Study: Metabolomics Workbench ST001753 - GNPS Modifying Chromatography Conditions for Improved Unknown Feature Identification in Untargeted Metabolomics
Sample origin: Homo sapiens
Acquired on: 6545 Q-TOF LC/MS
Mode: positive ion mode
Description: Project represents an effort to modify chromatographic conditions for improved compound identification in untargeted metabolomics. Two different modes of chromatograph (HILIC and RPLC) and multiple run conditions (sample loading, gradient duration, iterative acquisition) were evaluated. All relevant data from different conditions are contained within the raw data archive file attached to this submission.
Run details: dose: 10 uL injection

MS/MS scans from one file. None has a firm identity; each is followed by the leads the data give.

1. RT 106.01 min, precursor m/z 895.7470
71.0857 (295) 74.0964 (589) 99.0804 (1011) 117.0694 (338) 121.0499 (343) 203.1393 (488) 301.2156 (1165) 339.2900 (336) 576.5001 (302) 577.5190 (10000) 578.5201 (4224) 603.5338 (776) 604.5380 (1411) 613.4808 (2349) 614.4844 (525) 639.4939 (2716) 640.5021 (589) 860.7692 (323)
Fragments with one fitting formula: 99.0804 C6H11O+, 74.0964 C4H12N+.

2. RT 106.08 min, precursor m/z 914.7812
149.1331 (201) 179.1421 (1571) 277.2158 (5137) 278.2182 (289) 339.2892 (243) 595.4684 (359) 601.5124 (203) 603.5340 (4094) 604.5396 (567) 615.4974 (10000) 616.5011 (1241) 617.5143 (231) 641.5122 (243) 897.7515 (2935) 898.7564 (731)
Ion formula probably C57H104NO7+.
Fragment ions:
- 897.7515 C57H101O7+
- 615.4974 C39H67O5+
- 603.5340 C39H71O4+
- 277.2158 C18H29O2+
- 179.1421 C12H19O+

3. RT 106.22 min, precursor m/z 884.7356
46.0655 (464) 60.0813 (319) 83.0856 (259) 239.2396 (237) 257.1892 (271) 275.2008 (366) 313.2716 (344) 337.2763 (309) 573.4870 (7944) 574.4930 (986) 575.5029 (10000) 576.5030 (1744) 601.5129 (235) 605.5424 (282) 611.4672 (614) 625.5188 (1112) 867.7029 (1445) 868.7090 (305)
Ion formula probably C55H98NO7+.
Fragment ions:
- 867.7029 C55H95O7+
- 625.5188 C41H69O4+
- 611.4672 C39H63O5+
- 575.5029 C37H67O4+
- 573.4870 C37H65O4+

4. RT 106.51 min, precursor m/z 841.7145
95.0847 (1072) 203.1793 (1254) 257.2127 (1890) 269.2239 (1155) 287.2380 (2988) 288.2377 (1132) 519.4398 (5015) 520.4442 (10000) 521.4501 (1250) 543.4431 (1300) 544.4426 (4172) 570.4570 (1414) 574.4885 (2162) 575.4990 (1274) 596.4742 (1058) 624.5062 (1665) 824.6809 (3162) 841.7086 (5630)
Fragments with one fitting formula: 95.0847 C7H11+.

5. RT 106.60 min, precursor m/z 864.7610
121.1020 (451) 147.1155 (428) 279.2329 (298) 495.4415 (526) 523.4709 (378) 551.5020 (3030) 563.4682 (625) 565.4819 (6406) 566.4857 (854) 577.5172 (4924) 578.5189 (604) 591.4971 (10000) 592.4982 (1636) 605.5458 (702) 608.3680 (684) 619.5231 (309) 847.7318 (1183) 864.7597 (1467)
Ion formula probably C53H102NO7+.
Fragment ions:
- 864.7597 C53H102NO7+ precursor
- 591.4971 C37H67O5+
- 577.5172 C37H69O4+
- 565.4819 C35H65O5+
- 563.4682 C35H63O5+
- 551.5020 C35H67O4+
- 495.4415 C31H59O4+
- 121.1020 C9H13+

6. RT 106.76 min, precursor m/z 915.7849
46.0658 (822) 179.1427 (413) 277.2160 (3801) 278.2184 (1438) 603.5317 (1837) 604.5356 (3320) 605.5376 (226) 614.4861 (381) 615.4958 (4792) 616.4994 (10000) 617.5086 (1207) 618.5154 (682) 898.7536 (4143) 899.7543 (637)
Ion formula C57H104NO7+; adduct and structure open. The selected precursor is its M+1 isotope peak.

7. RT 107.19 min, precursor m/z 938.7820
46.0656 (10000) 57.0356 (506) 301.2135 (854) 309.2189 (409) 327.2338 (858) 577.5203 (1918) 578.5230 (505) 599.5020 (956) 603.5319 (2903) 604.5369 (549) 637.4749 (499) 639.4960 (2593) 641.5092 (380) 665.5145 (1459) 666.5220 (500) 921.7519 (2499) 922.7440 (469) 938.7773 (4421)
Losses from the precursor: NH3 to 921.7519. Fragments with one fitting formula: 46.0656 C2H8N+.

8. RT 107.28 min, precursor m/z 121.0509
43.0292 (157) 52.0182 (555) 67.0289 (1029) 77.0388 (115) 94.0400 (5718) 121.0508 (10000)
Likely Purine, c1ncc2nc[nH]c2n1 (C5H4N4, [M+H]+).
Fragment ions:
- 121.0508 C5H5N4+ precursor
- 94.0400 C4H4N3+
- 67.0289 C3H3N2+
- 52.0182 C3H2N+
Possible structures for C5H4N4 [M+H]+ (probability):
- Purine, c1ncc2nc[nH]c2n1, p=0.86
- other, p=0.14

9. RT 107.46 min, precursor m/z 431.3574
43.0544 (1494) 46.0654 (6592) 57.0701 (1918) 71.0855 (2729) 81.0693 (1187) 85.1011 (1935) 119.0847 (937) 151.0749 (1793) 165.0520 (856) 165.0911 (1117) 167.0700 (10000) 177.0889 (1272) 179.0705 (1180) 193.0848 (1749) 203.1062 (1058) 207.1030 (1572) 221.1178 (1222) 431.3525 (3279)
Fragments with one fitting formula: 165.0911 C10H13O2+, 119.0847 C9H11+, 85.1011 C6H13+, 81.0693 C6H9+, 71.0855 C5H11+, 57.0701 C4H9+, 46.0654 C2H8N+, 43.0544 C3H7+.

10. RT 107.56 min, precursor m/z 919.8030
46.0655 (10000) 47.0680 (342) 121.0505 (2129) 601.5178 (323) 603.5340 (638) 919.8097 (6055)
Fragments with one fitting formula: 121.0505 C5H5N4+, 46.0655 C2H8N+.

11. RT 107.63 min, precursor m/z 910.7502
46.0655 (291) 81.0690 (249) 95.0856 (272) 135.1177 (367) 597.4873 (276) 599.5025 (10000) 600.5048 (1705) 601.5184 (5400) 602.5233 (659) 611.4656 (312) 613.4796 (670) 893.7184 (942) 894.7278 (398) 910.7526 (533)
Ion formula probably C57H100NO7+.
Fragment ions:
- 910.7526 C57H100NO7+ precursor
- 893.7184 C57H97O7+
- 613.4796 C39H65O5+
- 601.5184 C39H69O4+
- 599.5025 C39H67O4+

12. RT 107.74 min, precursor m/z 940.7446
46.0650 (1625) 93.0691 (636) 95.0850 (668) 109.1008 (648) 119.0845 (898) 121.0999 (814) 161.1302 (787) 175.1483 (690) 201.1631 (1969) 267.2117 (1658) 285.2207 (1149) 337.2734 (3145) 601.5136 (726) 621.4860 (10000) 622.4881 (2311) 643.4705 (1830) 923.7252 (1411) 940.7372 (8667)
Ion formula probably C61H98NO6+. The call may need more than this one scan.
Fragment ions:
- 940.7372 C61H98NO6+ precursor
- 643.4705 C43H63O4+
- 621.4860 C41H65O4+
- 337.2734 C21H37O3+
- 285.2207 C20H29O+
- 201.1631 C15H21+
- 175.1483 C13H19+
- 119.0845 C9H11+
- 109.1008 C8H13+
- 95.0850 C7H11+
- 93.0691 C7H9+

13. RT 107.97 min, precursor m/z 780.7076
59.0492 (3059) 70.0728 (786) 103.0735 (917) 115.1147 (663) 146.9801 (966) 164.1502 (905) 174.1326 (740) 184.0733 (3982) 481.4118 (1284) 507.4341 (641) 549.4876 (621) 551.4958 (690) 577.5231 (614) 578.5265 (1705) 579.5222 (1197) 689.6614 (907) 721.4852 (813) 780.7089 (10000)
Fragments with one fitting formula: 59.0492 C3H7O+.

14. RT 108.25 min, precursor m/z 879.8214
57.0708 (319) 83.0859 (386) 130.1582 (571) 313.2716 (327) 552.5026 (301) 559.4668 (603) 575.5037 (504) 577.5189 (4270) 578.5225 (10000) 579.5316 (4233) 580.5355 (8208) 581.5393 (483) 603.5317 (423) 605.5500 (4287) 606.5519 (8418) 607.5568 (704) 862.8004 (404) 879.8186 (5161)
Ion formula C55H108NO6+; adduct and structure open. The selected precursor is its M+1 isotope peak.

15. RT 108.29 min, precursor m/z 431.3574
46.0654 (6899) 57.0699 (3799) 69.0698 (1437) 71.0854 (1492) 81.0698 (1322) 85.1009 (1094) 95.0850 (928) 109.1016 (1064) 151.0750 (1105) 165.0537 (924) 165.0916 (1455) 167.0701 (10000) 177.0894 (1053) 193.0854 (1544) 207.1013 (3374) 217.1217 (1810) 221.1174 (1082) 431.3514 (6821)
Fragments with one fitting formula: 109.1016 C8H13+, 95.0850 C7H11+, 85.1009 C6H13+, 81.0698 C6H9+, 71.0854 C5H11+, 69.0698 C5H9+, 57.0699 C4H9+, 46.0654 C2H8N+.

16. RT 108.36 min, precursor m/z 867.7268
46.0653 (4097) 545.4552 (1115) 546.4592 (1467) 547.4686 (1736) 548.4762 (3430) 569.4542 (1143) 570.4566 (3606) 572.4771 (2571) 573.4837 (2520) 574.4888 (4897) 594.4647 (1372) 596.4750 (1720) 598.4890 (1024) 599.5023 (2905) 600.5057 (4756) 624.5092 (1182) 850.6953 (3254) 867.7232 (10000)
Losses from the precursor: NH3 to 850.6953. Fragments with one fitting formula: 46.0653 C2H8N+.

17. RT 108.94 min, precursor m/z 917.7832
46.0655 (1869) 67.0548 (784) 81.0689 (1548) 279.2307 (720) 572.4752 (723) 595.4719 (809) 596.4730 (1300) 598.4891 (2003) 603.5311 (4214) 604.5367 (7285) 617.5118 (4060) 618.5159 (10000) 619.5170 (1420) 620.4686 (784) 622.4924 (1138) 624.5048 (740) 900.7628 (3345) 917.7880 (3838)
Fragments with one fitting formula: 67.0548 C5H7+, 46.0655 C2H8N+.

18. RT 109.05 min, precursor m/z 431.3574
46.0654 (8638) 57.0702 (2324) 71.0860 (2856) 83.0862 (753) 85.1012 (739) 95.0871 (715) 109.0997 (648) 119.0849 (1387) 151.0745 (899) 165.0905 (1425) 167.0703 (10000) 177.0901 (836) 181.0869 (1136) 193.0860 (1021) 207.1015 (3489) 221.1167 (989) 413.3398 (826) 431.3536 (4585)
Fragments with one fitting formula: 119.0849 C9H11+, 85.1012 C6H13+, 71.0860 C5H11+, 57.0702 C4H9+, 46.0654 C2H8N+.

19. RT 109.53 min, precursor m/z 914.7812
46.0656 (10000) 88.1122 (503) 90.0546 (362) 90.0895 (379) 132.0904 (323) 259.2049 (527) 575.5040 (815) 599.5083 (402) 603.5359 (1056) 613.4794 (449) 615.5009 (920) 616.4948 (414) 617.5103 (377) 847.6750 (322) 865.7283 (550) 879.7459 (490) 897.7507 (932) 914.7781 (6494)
Ion formula probably C57H104NO7+. The call may need more than this one scan.
Fragment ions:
- 914.7781 C57H104NO7+ precursor
- 897.7507 C57H101O7+
- 879.7459 C57H99O6+
- 865.7283 C56H97O6+
- 616.4948 C38H66NO5+
- 613.4794 C39H65O5+
- 603.5359 C39H71O4+
- 575.5040 C37H67O4+
- 259.2049 C18H27O+

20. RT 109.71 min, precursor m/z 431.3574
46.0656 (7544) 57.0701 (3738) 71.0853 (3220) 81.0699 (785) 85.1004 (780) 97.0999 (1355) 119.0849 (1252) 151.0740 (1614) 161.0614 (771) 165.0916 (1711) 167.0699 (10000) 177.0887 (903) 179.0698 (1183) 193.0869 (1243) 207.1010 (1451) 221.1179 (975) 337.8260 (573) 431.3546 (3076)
Fragments with one fitting formula: 119.0849 C9H11+, 85.1004 C6H13+, 81.0699 C6H9+, 71.0853 C5H11+, 57.0701 C4H9+, 46.0656 C2H8N+.

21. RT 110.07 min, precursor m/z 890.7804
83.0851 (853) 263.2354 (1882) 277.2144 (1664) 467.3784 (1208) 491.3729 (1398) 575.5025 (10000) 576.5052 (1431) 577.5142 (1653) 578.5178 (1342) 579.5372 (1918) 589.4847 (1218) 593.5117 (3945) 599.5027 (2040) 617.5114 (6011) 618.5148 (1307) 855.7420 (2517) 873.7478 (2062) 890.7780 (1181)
Ion formula probably C55H104NO7+.
Fragment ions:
- 890.7780 C55H104NO7+ precursor
- 855.7420 C55H99O6+
- 617.5114 C39H69O5+
- 593.5117 C37H69O5+
- 575.5025 C37H67O4+
- 491.3729 C30H51O5+
- 83.0851 C6H11+

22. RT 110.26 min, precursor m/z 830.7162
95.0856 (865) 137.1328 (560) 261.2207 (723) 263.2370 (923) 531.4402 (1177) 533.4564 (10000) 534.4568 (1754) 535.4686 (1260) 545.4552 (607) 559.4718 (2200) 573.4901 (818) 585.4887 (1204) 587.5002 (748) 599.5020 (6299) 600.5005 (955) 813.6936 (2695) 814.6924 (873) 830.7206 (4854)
Fragments with one fitting formula: 137.1328 C10H17+, 95.0856 C7H11+.

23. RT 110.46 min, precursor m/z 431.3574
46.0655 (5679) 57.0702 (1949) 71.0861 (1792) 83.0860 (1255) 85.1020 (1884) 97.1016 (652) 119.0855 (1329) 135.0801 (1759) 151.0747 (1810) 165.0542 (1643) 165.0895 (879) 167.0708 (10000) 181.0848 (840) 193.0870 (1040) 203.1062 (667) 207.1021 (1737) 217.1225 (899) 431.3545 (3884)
Fragments with one fitting formula: 167.0708 C9H11O3+, 135.0801 C9H11O+, 119.0855 C9H11+, 97.1016 C7H13+, 83.0860 C6H11+, 71.0861 C5H11+, 57.0702 C4H9+, 46.0655 C2H8N+.

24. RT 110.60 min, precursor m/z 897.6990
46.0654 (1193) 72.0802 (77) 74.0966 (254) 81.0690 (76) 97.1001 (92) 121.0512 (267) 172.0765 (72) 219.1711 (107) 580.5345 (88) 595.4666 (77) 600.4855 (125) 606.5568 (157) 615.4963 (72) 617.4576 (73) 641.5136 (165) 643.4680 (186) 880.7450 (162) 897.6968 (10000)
Fragments with one fitting formula: 74.0966 C4H12N+, 72.0802 C4H10N+, 46.0654 C2H8N+.

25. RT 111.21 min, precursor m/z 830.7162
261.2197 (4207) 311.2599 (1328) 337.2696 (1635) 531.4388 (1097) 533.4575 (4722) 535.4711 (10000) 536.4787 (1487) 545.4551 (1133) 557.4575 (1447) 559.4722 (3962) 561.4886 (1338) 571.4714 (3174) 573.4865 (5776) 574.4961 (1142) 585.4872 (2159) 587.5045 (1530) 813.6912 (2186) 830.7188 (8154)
Unknown.
